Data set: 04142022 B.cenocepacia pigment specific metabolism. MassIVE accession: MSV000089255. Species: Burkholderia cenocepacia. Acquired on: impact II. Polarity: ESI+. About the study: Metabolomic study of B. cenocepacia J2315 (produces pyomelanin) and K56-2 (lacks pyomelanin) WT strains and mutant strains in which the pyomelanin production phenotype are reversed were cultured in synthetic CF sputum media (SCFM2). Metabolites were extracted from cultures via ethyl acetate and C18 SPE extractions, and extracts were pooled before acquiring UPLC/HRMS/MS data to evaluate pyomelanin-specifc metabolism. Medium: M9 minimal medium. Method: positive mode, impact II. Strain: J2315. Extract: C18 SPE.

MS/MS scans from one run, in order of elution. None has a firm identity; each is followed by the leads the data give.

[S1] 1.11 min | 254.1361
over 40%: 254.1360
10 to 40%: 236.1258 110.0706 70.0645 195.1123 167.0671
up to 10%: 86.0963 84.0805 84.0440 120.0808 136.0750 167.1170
Assigned ions: 236.1258 C11H19NNaO3+, 167.0671 C7H12NaO3+, 86.0963 C5H12N+, 84.0805 C5H10N+, 84.0440 C4H6NO+, 70.0645 C4H8N+. Likely formula C11H21NO4 ([M+Na]+, ion C11H21NNaO4+). Confidence 0.83.

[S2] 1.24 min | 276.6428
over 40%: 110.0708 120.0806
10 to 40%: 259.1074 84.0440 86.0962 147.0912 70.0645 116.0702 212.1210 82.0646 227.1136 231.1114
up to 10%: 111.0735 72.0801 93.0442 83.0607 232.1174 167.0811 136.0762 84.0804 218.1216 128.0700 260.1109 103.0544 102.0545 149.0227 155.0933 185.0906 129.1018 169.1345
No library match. Formula: undetermined. By mass alone: 72.0801 C4H10N+, 70.0645 C4H8N+. Commonly read as 70.0645 (proline immonium), though other structures fit.

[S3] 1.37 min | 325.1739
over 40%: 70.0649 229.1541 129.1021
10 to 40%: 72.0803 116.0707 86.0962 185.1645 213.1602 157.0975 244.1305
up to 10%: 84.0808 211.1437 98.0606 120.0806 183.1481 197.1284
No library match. Formula: undetermined. By mass alone: 129.1021 C6H13N2O+, 116.0707 C5H10NO2+, 86.0962 C5H12N+, 72.0803 C4H10N+, 70.0649 C4H8N+. Commonly read as 86.0962 (leucine or isoleucine immonium), 70.0649 (proline immonium), though other structures fit.

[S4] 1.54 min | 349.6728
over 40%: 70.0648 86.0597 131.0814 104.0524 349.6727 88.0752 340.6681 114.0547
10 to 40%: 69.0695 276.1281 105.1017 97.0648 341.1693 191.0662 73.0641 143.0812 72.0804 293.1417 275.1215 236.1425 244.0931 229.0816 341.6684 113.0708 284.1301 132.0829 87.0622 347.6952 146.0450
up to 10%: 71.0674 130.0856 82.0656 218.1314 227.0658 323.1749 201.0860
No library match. Formula: undetermined. By mass alone: 131.0814 C5H11N2O2+, 114.0547 C5H8NO2+, 88.0752 C4H10NO+, 86.0597 C4H8NO+, 70.0648 C4H8N+. Commonly read as 70.0648 (proline immonium), though other structures fit.

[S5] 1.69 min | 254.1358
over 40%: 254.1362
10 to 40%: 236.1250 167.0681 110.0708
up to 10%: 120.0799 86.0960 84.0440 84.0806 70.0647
Fragments: 236.1250 C11H19NNaO3+, 167.0681 C7H12NaO3+, 120.0799 C8H10N+, 86.0960 C5H12N+. Likely formula C11H21NO4 ([M+Na]+, ion C11H21NNaO4+). Confidence 0.84.

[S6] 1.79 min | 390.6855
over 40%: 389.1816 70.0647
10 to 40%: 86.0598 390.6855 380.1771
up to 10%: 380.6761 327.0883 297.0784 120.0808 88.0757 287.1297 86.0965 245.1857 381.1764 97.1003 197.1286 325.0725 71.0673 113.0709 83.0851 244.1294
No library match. Formula: undetermined. By mass alone: 120.0808 C8H10N+, 88.0757 C4H10NO+, 86.0965 C5H12N+, 86.0598 C4H8NO+, 70.0647 C4H8N+. Commonly read as 70.0647 (proline immonium), though other structures fit.

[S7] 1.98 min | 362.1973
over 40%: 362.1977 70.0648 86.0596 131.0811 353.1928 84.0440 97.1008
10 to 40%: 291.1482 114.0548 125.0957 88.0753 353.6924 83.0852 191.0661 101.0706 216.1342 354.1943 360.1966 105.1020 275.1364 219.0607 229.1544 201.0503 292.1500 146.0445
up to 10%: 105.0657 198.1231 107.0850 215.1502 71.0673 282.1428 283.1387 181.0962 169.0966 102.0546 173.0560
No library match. Formula: undetermined. By mass alone: 131.0811 C5H11N2O2+, 97.1008 C7H13+, 86.0596 C4H8NO+, 84.0440 C4H6NO+, 70.0648 C4H8N+. Commonly read as 84.0440 (glutamate or glutamine fragment), 70.0648 (proline immonium), though other structures fit.

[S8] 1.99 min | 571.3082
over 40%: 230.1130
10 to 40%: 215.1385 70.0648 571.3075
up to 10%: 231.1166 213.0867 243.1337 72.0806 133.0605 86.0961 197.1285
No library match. Formula: undetermined. By mass alone: 72.0806 C4H10N+, 70.0648 C4H8N+. Commonly read as 70.0648 (proline immonium), though other structures fit.

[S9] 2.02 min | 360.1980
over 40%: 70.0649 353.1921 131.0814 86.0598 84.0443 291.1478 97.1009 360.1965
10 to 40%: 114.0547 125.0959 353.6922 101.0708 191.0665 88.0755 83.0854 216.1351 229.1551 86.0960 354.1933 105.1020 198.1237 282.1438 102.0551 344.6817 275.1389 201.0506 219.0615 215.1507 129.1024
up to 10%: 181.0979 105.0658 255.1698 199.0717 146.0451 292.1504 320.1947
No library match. Formula: undetermined. By mass alone: 131.0814 C5H11N2O2+, 97.1009 C7H13+, 86.0598 C4H8NO+, 84.0443 C4H6NO+, 70.0649 C4H8N+. Commonly read as 84.0443 (glutamate or glutamine fragment), 70.0649 (proline immonium), though other structures fit.

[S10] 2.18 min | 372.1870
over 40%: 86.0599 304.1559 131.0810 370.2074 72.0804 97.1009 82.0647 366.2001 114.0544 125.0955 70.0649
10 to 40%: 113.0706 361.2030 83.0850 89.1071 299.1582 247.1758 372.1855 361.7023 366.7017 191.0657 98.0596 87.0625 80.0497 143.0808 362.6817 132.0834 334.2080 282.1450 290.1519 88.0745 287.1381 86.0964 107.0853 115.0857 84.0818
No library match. Formula: undetermined. By mass alone: 131.0810 C5H11N2O2+, 97.1009 C7H13+, 86.0599 C4H8NO+, 82.0647 C5H8N+, 72.0804 C4H10N+.

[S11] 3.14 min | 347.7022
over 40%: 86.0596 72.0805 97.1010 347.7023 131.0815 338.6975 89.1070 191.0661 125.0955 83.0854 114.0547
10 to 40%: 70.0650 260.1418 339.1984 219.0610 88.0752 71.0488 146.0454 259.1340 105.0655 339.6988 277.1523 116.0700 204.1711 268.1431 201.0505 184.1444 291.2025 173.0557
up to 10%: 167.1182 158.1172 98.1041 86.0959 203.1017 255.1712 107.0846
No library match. Formula: undetermined. By mass alone: 131.0815 C5H11N2O2+, 97.1010 C7H13+, 89.1070 C4H13N2+, 86.0596 C4H8NO+, 72.0805 C4H10N+.

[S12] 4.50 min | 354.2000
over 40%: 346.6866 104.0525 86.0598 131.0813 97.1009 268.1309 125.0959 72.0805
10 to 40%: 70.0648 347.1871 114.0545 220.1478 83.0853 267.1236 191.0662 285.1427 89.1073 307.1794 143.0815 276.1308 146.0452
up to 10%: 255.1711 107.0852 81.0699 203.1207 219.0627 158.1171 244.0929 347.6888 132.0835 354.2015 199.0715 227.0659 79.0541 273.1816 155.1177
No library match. Formula: undetermined. By mass alone: 131.0813 C5H11N2O2+, 125.0959 C8H13O+, 97.1009 C7H13+, 86.0598 C4H8NO+, 72.0805 C4H10N+.

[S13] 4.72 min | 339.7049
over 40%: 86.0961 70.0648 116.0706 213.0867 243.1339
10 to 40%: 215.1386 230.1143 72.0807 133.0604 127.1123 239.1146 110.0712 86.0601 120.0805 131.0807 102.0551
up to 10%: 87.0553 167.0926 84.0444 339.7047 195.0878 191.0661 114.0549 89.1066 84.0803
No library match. Formula: undetermined. By mass alone: 116.0706 C5H10NO2+, 110.0712 C5H8N3+, 86.0961 C5H12N+, 72.0807 C4H10N+, 70.0648 C4H8N+. Commonly read as 86.0961 (leucine or isoleucine immonium), 70.0648 (proline immonium), though other structures fit.

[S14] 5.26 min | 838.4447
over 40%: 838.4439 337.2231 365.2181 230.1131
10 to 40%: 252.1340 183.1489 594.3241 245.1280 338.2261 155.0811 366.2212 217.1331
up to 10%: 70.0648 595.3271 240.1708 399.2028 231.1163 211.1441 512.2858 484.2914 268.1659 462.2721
Fragment formulas: 337.2231 C17H29N4O3+, 252.1340 C12H18N3O3+, 245.1280 C14H17N2O2+, 230.1131 C9H16N3O4+, 183.1489 C10H19N2O+, 155.0811 C7H11N2O2+. Tentatively CCC(C)C(NC(=O)C1CCCN1C(=O)CNC(=O)C1CCCN1C(=O)C(Cc1ccccc1)NC(=O)C1CCCN1)C(=O)N1CCCC1C(=O)NC(CC(N)=O)C(=O)O or a related isomer (C41H59N9O10, [M+H]+). Likely class: Peptidomimetics. Confidence 0.50.
Structure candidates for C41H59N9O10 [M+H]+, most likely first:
- CCC(C)C(NC(=O)C1CCCN1C(=O)CNC(=O)C1CCCN1C(=O)C(Cc1ccccc1)NC(=O)C1CCCN1)C(=O)N1CCCC1C(=O)NC(CC(N)=O)C(=O)O 0.50
- CC(C)CC(NC(=O)C1CCCN1C(=O)CNC(=O)C1CCCN1C(=O)C(Cc1ccccc1)NC(=O)C1CCCN1)C(=O)N1CCCC1C(=O)NC(CC(N)=O)C(=O)O (in silico) 0.05
- something else 0.45

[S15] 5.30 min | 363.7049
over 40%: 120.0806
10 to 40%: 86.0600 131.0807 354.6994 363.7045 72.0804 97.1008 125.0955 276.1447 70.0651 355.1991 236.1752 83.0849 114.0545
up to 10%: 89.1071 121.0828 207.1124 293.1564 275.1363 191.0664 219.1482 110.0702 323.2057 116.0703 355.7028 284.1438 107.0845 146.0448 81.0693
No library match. Formula: undetermined. By mass alone: 131.0807 C5H11N2O2+, 120.0806 C8H10N+, 97.1008 C7H13+, 86.0600 C4H8NO+, 72.0804 C4H10N+. Commonly read as 120.0806 (phenylalanine immonium), though other structures fit.
